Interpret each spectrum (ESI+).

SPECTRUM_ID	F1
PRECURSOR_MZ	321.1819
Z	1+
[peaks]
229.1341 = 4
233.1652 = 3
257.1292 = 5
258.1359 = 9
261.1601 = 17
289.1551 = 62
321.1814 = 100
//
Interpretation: Tentative composition C17H25N2O4+. Estimated probability 0.74. Elutes at 145 s.
Peaks:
229.1341: C14H17N2O+ loss of C3H8O3
233.1652: C14H21N2O+ loss of C3H4O3
257.1292: C15H17N2O2+ loss of C2H8O2
258.1359: C15H18N2O2+•
261.1601: C15H21N2O2+ loss of C2H4O2
289.1551: C16H21N2O3+ loss of CH4O
321.1814: C17H25N2O4+ (precursor)

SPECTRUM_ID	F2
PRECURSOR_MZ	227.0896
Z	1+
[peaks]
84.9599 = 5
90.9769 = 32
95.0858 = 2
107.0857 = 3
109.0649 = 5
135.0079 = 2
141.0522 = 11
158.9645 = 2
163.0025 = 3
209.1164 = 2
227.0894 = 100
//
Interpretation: The ion is C9H16NaO5+. Another ion of the same compound would help confirm this. Elutes at 148 s.

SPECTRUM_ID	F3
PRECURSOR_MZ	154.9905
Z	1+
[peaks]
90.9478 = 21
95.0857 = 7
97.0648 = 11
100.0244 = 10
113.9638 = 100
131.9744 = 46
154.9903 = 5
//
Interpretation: Reads as iron adduct ion (FeC4H7N2O+). Estimated probability 0.92. Elutes at 152 s.

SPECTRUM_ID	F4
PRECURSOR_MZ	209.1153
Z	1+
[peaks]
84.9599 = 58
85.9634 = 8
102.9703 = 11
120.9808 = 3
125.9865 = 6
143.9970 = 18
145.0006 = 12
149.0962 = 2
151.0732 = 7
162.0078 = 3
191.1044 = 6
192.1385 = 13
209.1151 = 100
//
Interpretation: Tentative composition C10H18NaO3+. A better scan would help confirm this. Some main peaks are unassigned, so the spectrum may be mixed. Elutes at 156 s.

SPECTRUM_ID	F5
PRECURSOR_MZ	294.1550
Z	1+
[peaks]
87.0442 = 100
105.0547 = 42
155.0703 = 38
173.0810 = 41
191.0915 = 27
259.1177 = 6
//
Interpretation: [M+NH4]+ of C12H20O7; a weak lead is 3R-[3R-(3R-Hydroxybutyryloxy)-butyryloxy)buteric acid, CC(O)CC(=O)OC(C)CC(=O)OC(C)CC(=O)O or something close to it. Likely class: Carboxylic acids and derivatives. Estimated probability 0.53. Elutes at 168 s.
Ranked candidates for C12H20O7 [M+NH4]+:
3R-[3R-(3R-Hydroxybutyryloxy)-butyryloxy)buteric acid, CC(O)CC(=O)OC(C)CC(=O)OC(C)CC(=O)O, p=0.41
something else, p=0.59
Peaks:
87.0442: C4H7O2+
105.0547: C4H9O3+
155.0703: C8H11O3+
173.0810: C8H13O4+
191.0915: C8H15O5+
259.1177: C12H19O6+ loss of H2O + NH3

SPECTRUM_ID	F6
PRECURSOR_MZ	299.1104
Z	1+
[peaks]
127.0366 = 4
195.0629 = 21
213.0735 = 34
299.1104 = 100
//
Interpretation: [M+Na]+ of C12H20O7; a weak lead is 3R-[3R-(3R-Hydroxybutyryloxy)-butyryloxy)buteric acid, CC(O)CC(=O)OC(C)CC(=O)OC(C)CC(=O)O or something close to it. Estimated probability 0.52. Elutes at 168 s.
Ranked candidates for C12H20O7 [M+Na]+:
3R-[3R-(3R-Hydroxybutyryloxy)-butyryloxy)buteric acid, CC(O)CC(=O)OC(C)CC(=O)OC(C)CC(=O)O, p=0.41
something else, p=0.59
Peaks:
127.0366: C4H8NaO3+
195.0629: C8H12NaO4+
213.0735: C8H14NaO5+ loss of C4H6O2
299.1104: C12H20NaO7+ (precursor)

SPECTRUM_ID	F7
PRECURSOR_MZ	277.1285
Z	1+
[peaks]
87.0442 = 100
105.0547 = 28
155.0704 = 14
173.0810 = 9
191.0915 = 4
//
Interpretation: [M+H]+ of C12H20O7; a weak lead is 3R-[3R-(3R-Hydroxybutyryloxy)-butyryloxy)buteric acid, CC(O)CC(=O)OC(C)CC(=O)OC(C)CC(=O)O or something close to it. Estimated probability 0.52. Elutes at 168 s.
Ranked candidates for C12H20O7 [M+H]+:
3R-[3R-(3R-Hydroxybutyryloxy)-butyryloxy)buteric acid, CC(O)CC(=O)OC(C)CC(=O)OC(C)CC(=O)O, p=0.33
something else, p=0.67
Peaks:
87.0442: C4H7O2+
105.0547: C4H9O3+
155.0704: C8H11O3+
173.0810: C8H13O4+
191.0915: C8H15O5+ loss of C4H6O2

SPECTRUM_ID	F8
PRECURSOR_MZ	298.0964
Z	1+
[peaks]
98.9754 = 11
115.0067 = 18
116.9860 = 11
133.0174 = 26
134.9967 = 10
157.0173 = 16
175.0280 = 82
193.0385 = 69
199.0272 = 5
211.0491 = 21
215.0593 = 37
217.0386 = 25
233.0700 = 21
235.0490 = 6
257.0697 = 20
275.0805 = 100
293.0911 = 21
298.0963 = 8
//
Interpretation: Likely metal adduct ion. Estimated probability 0.86. Elutes at 172 s.

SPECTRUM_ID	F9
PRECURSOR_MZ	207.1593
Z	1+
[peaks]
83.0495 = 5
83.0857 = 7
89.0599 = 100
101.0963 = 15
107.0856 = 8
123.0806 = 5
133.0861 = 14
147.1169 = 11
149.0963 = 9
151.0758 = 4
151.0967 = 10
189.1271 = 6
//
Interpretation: Tentatively Triethylene glycol monobutyl ether, CCCCOCCOCCOCCO (C10H22O4, [M+H]+). Likely class: Organooxygen compounds. Estimated probability 0.61. Elutes at 174 s.
Ranked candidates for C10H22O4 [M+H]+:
Triethylene glycol monobutyl ether, CCCCOCCOCCOCCO, p=0.61
something else, p=0.39
Peaks:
83.0495: C5H7O+
83.0857: C6H11+
89.0599: C4H9O2+
101.0963: C6H13O+
107.0856: C8H11+
123.0806: C8H11O+ loss of C2H12O3
133.0861: C6H13O3+ loss of C4H10O
151.0967: C6H15O4+ loss of C4H8

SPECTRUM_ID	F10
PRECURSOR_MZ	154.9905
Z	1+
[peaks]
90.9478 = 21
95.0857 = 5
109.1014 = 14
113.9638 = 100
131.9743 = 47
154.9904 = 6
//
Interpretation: Reads as iron adduct ion (FeC4H7N2O+). Estimated probability 0.92. Elutes at 175 s.

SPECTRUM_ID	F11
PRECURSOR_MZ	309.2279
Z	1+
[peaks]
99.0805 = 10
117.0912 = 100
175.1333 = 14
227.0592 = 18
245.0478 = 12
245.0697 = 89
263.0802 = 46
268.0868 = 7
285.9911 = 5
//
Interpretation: Likely formula C15H32O6 ([M+H]+, ion C15H33O6+). Elutes at 176 s.

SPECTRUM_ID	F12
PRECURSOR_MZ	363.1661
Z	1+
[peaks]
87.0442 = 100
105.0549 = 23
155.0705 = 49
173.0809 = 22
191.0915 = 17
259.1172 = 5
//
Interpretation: [M+H]+ of C16H26O9; a weak lead is CC(O)CC(=O)OC(C)CC(=O)OC(C)CC(=O)OC(C)CC(=O)O or something close to it. Likely class: Carboxylic acids and derivatives. Estimated probability 0.53. Elutes at 192 s.
Ranked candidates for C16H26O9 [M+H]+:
CC(O)CC(=O)OC(C)CC(=O)OC(C)CC(=O)OC(C)CC(=O)O, p=0.38
something else, p=0.62
Peaks:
87.0442: C4H7O2+
105.0549: C4H9O3+
155.0705: C8H11O3+
173.0809: C8H13O4+
191.0915: C8H15O5+
259.1172: C12H19O6+

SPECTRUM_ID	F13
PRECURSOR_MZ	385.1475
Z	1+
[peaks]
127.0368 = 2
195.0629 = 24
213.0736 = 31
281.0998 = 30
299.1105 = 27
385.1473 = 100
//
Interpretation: [M+Na]+ of C16H26O9; a weak lead is CC(O)CC(=O)OC(C)CC(=O)OC(C)CC(=O)OC(C)CC(=O)O or something close to it. Likely class: Carboxylic acids and derivatives. Estimated probability 0.53. Elutes at 193 s.
Ranked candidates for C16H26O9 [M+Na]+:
CC(O)CC(=O)OC(C)CC(=O)OC(C)CC(=O)OC(C)CC(=O)O, p=0.46
something else, p=0.54
Peaks:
127.0368: C4H8NaO3+
195.0629: C8H12NaO4+
213.0736: C8H14NaO5+
281.0998: C12H18NaO6+
299.1105: C12H20NaO7+ loss of C4H6O2
385.1473: C16H26NaO9+ (precursor)

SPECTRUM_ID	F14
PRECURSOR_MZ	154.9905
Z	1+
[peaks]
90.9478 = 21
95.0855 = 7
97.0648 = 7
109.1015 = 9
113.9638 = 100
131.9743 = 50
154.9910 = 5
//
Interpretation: Reads as iron adduct ion (FeC4H7N2O+). Estimated probability 0.92. Elutes at 197 s.

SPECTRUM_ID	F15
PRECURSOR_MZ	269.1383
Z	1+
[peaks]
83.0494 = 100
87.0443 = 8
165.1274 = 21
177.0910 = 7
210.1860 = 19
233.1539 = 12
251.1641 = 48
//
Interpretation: Tentative composition C14H21O5+. The call may need more than this one scan. Estimated probability 0.63. Elutes at 200 s.
Peaks:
83.0494: C5H7O+
87.0443: C4H7O2+
165.1274: C11H17O+
177.0910: C11H13O2+ loss of C3H8O3

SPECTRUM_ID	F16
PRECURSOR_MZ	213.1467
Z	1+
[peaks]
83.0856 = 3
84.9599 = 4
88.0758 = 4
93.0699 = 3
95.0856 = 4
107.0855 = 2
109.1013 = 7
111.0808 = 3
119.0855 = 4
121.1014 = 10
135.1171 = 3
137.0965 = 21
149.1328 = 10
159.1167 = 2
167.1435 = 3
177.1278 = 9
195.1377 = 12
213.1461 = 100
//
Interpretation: Low-mass fragments fit 137.0965 C9H13O+, 109.1013 C8H13+, 107.0855 C8H11+, 95.0856 C7H11+, 93.0699 C7H9+, 83.0856 C6H11+. Elutes at 205 s.

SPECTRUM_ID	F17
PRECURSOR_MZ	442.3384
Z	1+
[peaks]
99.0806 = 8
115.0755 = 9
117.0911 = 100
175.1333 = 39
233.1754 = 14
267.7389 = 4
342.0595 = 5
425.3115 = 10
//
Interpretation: [M+NH4]+ of C21H44O8, probably PPG (7), CC(O)COC(C)COC(C)COC(C)COC(C)COC(C)COC(C)CO. Likely class: Organooxygen compounds. Estimated probability 0.76. Elutes at 208 s.
Ranked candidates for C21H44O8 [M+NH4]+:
PPG (7), CC(O)COC(C)COC(C)COC(C)COC(C)COC(C)COC(C)CO, p=0.76
CC(O)COCC(C)OCC(C)OCC(C)OCC(C)OCC(C)OCC(C)O, p=0.04
something else, p=0.20
Peaks:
99.0806: C6H11O+
115.0755: C6H11O2+
117.0911: C6H13O2+
175.1333: C9H19O3+
233.1754: C12H25O4+
425.3115: C21H45O8+ loss of NH3

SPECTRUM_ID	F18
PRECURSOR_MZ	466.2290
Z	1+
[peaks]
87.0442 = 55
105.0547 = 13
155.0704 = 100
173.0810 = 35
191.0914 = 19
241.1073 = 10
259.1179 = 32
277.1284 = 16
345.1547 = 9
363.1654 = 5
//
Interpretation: [M+NH4]+ of C20H32O11; a weak lead is CC(O)CC(=O)OC(C)CC(=O)OC(C)CC(=O)OC(C)CC(=O)OC(C)CC(=O)O or something close to it. Likely class: Carboxylic acids and derivatives. Estimated probability 0.53. Elutes at 213 s.
Ranked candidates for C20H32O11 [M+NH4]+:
CC(O)CC(=O)OC(C)CC(=O)OC(C)CC(=O)OC(C)CC(=O)OC(C)CC(=O)O, p=0.46
something else, p=0.54
Peaks:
87.0442: C4H7O2+
105.0547: C4H9O3+
155.0704: C8H11O3+
173.0810: C8H13O4+
191.0914: C8H15O5+
241.1073: C12H17O5+
259.1179: C12H19O6+
277.1284: C12H21O7+
345.1547: C16H25O8+
363.1654: C16H27O9+

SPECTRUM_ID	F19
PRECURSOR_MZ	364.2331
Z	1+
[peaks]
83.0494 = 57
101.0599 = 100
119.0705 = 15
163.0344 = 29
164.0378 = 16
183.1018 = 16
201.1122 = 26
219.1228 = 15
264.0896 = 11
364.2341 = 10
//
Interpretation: Tentative composition C17H34NO7+. Estimated probability 0.54. Elutes at 215 s.
Peaks:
83.0494: C5H7O+
101.0599: C5H9O2+
119.0705: C5H11O3+
183.1018: C10H15O3+
201.1122: C10H17O4+
219.1228: C10H19O5+
364.2341: C17H34NO7+ (precursor)

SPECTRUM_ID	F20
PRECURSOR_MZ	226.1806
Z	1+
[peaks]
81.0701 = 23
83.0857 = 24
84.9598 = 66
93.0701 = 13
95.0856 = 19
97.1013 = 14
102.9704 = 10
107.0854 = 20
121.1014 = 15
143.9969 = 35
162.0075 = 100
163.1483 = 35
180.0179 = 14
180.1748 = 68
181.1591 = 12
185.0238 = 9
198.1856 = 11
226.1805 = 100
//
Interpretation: Tentative composition C13H24NO2+. Estimated probability 0.80. Elutes at 217 s.
Peaks:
81.0701: C6H9+
83.0857: C6H11+
93.0701: C7H9+
95.0856: C7H11+
97.1013: C7H13+
107.0854: C8H11+
121.1014: C9H13+
163.1483: C12H19+ loss of CH5NO2
180.1748: C12H22N+ loss of CH2O2
181.1591: C12H21O+ loss of CH3NO
198.1856: C12H24NO+ loss of CO
226.1805: C13H24NO2+ (precursor)

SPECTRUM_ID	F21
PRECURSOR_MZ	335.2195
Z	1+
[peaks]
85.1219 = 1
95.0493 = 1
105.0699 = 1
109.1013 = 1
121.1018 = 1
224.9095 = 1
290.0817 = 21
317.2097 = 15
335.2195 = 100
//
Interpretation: Tentative composition C18H32NaO4+. Elutes at 219 s.

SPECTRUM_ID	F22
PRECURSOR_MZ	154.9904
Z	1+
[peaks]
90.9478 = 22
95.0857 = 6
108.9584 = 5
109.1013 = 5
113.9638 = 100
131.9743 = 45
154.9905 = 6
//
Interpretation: Reads as iron adduct ion (FeC4H7N2O+). Estimated probability 0.92. Elutes at 223 s.

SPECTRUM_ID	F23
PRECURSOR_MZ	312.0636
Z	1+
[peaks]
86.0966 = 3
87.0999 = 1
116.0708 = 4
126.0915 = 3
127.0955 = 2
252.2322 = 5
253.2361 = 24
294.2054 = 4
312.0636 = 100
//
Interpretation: Tentative composition C18H11NNaO3+. Another ion of the same compound would help confirm this. Elutes at 227 s.

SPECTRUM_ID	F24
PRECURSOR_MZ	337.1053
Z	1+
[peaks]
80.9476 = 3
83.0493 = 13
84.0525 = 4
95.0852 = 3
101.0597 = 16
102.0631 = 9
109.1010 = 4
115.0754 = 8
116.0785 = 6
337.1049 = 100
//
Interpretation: [M+Na]+ of C18H18O5, probably Diethylene glycol dibenzoate, O=C(OCCOCCOC(=O)c1ccccc1)c1ccccc1. Another ion of the same compound would help confirm this. Estimated probability 0.78. Elutes at 228 s.
Peaks:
83.0493: C5H7O+
95.0852: C7H11+
101.0597: C5H9O2+
109.1010: C8H13+
115.0754: C6H11O2+
337.1049: C18H18NaO5+ (precursor)

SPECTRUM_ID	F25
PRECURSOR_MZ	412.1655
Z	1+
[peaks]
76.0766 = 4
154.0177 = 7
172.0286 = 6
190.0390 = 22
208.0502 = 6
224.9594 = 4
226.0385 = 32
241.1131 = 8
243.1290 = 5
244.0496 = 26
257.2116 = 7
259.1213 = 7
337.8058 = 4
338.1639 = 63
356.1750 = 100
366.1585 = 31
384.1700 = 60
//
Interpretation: Tentative formulas, best first: C16H32NO7P2+ 0.11. Precursor loses CO to 384.1700, CH2O2 to 366.1585, C2H2O3 to 338.1639. Elutes at 241 s.

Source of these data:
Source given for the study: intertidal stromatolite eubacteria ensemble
Instrument: Q Exactive
Preparation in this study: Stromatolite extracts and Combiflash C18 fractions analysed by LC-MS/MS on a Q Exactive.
Sample metadata: flag: 7; material: stromatolite; setting: intertidal pool
Dataset: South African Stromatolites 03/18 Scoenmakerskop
